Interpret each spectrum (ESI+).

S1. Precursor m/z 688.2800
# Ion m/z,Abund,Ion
70.066,68,C4H8N+
159.092,23,C10H11N2+
219.075,43,
221.103,50,
249.098,100,
281.124,26,
383.167,22,
422.178,53,
631.258,26,C26H35N10O9+ (C2H3NO lost)
688.279,21,precursor
ID: Best ion formula, uncertain: C28H38N11O10+. Estimated probability 0.65. RT 406 s.

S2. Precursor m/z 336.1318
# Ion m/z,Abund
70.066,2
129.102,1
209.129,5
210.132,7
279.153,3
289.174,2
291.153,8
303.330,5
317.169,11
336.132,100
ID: Fragments with one fitting formula: 129.102 C6H13N2O+, 70.066 C4H8N+. RT 415 s.

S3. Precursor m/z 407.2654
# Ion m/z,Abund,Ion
70.066,16,C4H8N+
74.097,100,C4H12N+
84.081,11,C5H10N+
129.102,13,C6H13N2O+
130.106,7,
258.136,13,C15H18N2O2+•
288.171,8,C16H22N3O2+
303.330,13,
316.166,56,
317.169,9,
ID: Best ion formula, uncertain: C21H35N4O4+. Estimated probability 0.62. RT 419 s.

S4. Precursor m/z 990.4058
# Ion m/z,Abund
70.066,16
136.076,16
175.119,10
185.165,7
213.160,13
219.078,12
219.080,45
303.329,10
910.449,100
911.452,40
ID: Fragments with one fitting formula: 136.076 C8H10NO+, 70.066 C4H8N+. RT 435 s.

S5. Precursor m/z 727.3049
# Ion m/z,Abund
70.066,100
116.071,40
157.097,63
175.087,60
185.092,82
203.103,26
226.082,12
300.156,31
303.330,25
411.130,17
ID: Fragments with one fitting formula: 157.097 C7H13N2O2+, 116.071 C5H10NO2+, 70.066 C4H8N+. Tentative formulas, best first: C35H48N2NaO13+ (95% of fragment height). RT 436 s.

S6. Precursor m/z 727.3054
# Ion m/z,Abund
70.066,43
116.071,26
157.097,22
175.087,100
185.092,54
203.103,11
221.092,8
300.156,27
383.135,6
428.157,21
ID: Fragments with one fitting formula: 157.097 C7H13N2O2+, 116.071 C5H10NO2+, 70.066 C4H8N+. RT 547 s.

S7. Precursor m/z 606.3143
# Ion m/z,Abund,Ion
72.081,71,C4H10N+
116.071,44,C5H10NO2+
136.076,52,C8H10NO+
201.124,47,C9H17N2O3+
211.108,22,C10H15N2O3+
229.118,100,C10H17N2O4+
279.134,31,C14H19N2O4+
303.329,32,
303.331,31,
328.187,28,C15H26N3O5+
ID: Best ion formula, uncertain: C29H44N5O9+. Estimated probability 0.51. RT 552 s.

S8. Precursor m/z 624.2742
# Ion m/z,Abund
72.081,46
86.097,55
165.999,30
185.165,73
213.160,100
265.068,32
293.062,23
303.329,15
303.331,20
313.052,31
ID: Fragments with one fitting formula: 86.097 C5H12N+, 72.081 C4H10N+. Tentative formulas, best first: C33H42N3O7S+ (91% of fragment height). RT 553 s.

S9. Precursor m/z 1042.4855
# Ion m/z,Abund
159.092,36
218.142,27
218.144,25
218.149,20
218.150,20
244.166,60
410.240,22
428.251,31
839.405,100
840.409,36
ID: Fragments with one fitting formula: 159.092 C10H11N2+. RT 556 s.

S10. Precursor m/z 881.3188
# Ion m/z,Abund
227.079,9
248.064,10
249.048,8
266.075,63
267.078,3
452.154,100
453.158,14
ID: [2M+Na]+ of C20H23N5O6; a weak lead is NC(=O)CC(NC(=O)C1CCC(=O)N1)C(=O)NC(Cc1c[nH]c2ccccc12)C(=O)O or something close to it. This ion alone may not settle the call. Estimated probability 0.57. RT 572 s.

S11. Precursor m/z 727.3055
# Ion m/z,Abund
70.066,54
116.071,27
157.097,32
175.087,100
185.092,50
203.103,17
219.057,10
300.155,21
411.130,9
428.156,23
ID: Fragments with one fitting formula: 157.097 C7H13N2O2+, 116.071 C5H10NO2+, 70.066 C4H8N+. Tentative formulas, best first: C35H48N2NaO13+ (91% of fragment height). RT 592 s.

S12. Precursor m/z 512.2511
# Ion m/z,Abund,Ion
84.045,14,C4H6NO+
101.071,33,C4H9N2O+
120.081,100,C8H10N+
200.103,39,C8H14N3O3+
201.087,30,C8H13N2O4+
216.882,49,
216.919,17,
216.921,25,
216.922,19,
267.149,25,C17H19N2O+
ID: Best ion formula, uncertain: C26H34N5O6+. Estimated probability 0.57. RT 611 s.

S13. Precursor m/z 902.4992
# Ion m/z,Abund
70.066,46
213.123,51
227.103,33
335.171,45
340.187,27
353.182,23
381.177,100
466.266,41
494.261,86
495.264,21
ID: Fragments with one fitting formula: 70.066 C4H8N+. RT 617 s.

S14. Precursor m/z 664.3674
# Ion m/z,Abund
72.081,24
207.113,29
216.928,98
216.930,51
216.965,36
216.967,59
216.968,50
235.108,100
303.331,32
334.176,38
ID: Fragments with one fitting formula: 72.081 C4H10N+. RT 633 s.

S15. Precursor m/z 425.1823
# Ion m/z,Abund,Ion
70.066,17,C4H8N+
85.040,35,C3H5N2O+
132.081,100,C9H10N+
136.076,13,C8H10NO+
159.092,15,C10H11N2+
187.087,91,C11H11N2O+
216.113,96,C12H14N3O+
219.066,31,C12H11O4+
244.108,25,C13H14N3O2+
303.330,12,
ID: C22H25N4O5+; most likely C22H24N4O5 as [M+H]+. No structure assigned. Estimated probability 0.86. RT 648 s.
Possible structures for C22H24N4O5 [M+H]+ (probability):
NC(Cc1c[nH]c2ccccc12)C(=O)NCC(=O)NC(Cc1ccc(O)cc1)C(=O)O 0.38
NCC(=O)NC(Cc1c[nH]c2ccccc12)C(=O)NC(Cc1ccc(O)cc1)C(=O)O 0.20
other 0.42

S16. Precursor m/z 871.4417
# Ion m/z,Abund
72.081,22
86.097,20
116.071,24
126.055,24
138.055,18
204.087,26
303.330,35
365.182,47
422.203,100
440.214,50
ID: Fragments with one fitting formula: 138.055 C7H8NO2+, 126.055 C6H8NO2+, 116.071 C5H10NO2+, 86.097 C5H12N+, 72.081 C4H10N+. RT 649 s.

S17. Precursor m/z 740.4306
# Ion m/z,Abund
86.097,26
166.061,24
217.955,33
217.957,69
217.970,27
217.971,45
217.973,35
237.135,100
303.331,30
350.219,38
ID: Fragments with one fitting formula: 166.061 C7H8N3O2+, 86.097 C5H12N+. RT 654 s.

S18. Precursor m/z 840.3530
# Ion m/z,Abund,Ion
70.066,64,C4H8N+
157.097,21,C7H13N2O2+
159.092,35,C10H11N2+
185.092,12,C8H13N2O3+
219.061,21,C5H9N5O5+•
245.113,100,C10H17N2O5+
332.145,7,
384.167,9,
412.162,7,
429.198,9,
ID: Best ion formula, uncertain: C38H50N9O13+. Estimated probability 0.57. RT 664 s.

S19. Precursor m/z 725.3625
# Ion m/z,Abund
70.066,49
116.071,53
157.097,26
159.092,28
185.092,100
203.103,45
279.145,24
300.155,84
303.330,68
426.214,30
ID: Fragments with one fitting formula: 159.092 C10H11N2+, 157.097 C7H13N2O2+, 116.071 C5H10NO2+, 70.066 C4H8N+. RT 667 s.

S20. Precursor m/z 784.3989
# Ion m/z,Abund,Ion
70.066,71,C4H8N+
116.071,34,C5H10NO2+
157.097,49,C7H13N2O2+
159.092,53,C10H11N2+
185.092,100,C8H13N2O3+
203.103,18,C8H15N2O4+
282.145,13,
300.155,71,C13H22N3O5+
384.167,11,
412.162,20,
ID: Best ion formula, uncertain: C37H54N9O10+. Estimated probability 0.57. RT 715 s.

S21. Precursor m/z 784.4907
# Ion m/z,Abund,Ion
84.081,11,
86.097,51,
87.045,13,C4H7O2+
89.060,100,C4H9O2+
120.081,25,
129.102,14,
133.086,32,C6H13O3+
136.062,12,
233.165,19,
303.331,18,
ID: Best ion formula, uncertain: C34H74NO18+. Estimated probability 0.74. RT 766 s.

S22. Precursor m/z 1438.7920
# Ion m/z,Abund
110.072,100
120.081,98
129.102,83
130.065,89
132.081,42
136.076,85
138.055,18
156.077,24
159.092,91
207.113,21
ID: Fragments with one fitting formula: 159.092 C10H11N2+, 156.077 C6H10N3O2+, 138.055 C7H8NO2+, 136.076 C8H10NO+, 132.081 C9H10N+, 130.065 C9H8N+, 129.102 C6H13N2O+, 120.081 C8H10N+, 110.072 C5H8N3+. RT 1401 s.

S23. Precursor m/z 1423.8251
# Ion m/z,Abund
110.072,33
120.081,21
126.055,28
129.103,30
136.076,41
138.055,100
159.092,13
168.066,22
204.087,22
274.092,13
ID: Fragments with one fitting formula: 168.066 C8H10NO3+, 159.092 C10H11N2+, 138.055 C7H8NO2+, 136.076 C8H10NO+, 129.103 C6H13N2O+, 126.055 C6H8NO2+, 120.081 C8H10N+, 110.072 C5H8N3+. RT 1510 s.

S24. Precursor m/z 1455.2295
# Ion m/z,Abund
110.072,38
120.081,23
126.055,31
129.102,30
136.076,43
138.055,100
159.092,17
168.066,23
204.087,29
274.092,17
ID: Fragments with one fitting formula: 159.092 C10H11N2+, 138.055 C7H8NO2+, 136.076 C8H10NO+, 129.102 C6H13N2O+, 126.055 C6H8NO2+, 120.081 C8H10N+, 110.072 C5H8N3+. RT 1513 s.

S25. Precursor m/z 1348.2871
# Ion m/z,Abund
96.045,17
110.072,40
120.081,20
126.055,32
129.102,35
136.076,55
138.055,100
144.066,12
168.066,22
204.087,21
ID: Fragments with one fitting formula: 144.066 C6H10NO3+, 138.055 C7H8NO2+, 136.076 C8H10NO+, 129.102 C6H13N2O+, 126.055 C6H8NO2+, 120.081 C8H10N+, 110.072 C5H8N3+, 96.045 C5H6NO+. RT 1517 s.

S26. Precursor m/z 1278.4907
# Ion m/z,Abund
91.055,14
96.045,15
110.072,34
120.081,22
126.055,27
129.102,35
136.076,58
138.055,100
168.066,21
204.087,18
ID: Fragments with one fitting formula: 168.066 C8H10NO3+, 138.055 C7H8NO2+, 136.076 C8H10NO+, 129.102 C6H13N2O+, 126.055 C6H8NO2+, 120.081 C8H10N+, 110.072 C5H8N3+, 96.045 C5H6NO+, 91.055 C7H7+. RT 1537 s.

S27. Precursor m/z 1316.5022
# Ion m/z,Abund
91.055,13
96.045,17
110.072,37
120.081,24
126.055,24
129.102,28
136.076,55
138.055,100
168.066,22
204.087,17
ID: Fragments with one fitting formula: 138.055 C7H8NO2+, 136.076 C8H10NO+, 129.102 C6H13N2O+, 126.055 C6H8NO2+, 120.081 C8H10N+, 110.072 C5H8N3+, 96.045 C5H6NO+, 91.055 C7H7+. RT 1556 s.

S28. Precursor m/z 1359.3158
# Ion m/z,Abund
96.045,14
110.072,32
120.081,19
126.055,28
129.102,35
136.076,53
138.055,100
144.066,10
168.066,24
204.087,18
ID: Fragments with one fitting formula: 144.066 C6H10NO3+, 138.055 C7H8NO2+, 136.076 C8H10NO+, 129.102 C6H13N2O+, 126.055 C6H8NO2+, 120.081 C8H10N+, 110.072 C5H8N3+, 96.045 C5H6NO+. RT 1565 s.

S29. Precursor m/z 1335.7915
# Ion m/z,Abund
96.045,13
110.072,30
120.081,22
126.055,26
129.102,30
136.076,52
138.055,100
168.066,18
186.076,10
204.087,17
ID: Fragments with one fitting formula: 138.055 C7H8NO2+, 136.076 C8H10NO+, 129.102 C6H13N2O+, 126.055 C6H8NO2+, 120.081 C8H10N+, 110.072 C5H8N3+, 96.045 C5H6NO+. RT 1566 s.

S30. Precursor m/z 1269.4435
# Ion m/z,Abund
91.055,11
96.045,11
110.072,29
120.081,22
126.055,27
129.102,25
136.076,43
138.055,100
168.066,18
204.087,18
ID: Fragments with one fitting formula: 138.055 C7H8NO2+, 136.076 C8H10NO+, 129.102 C6H13N2O+, 126.055 C6H8NO2+, 120.081 C8H10N+, 110.072 C5H8N3+, 96.045 C5H6NO+, 91.055 C7H7+. RT 1570 s.

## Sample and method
Organism or sample type: Vipera
Instrument: Q Exactive HF
Study design: Top-down proteomics of venoms from twelve Turkish viper species. Each venom was analysed native and after reduction with TCEP to characterise venom proteoforms including disulfide-bonded ones.
Preparation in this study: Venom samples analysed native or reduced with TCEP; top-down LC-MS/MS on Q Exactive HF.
Sample metadata: material: venom; treatment: native (not reduced)
Project: Top-down venomics of 12 turkish viper species
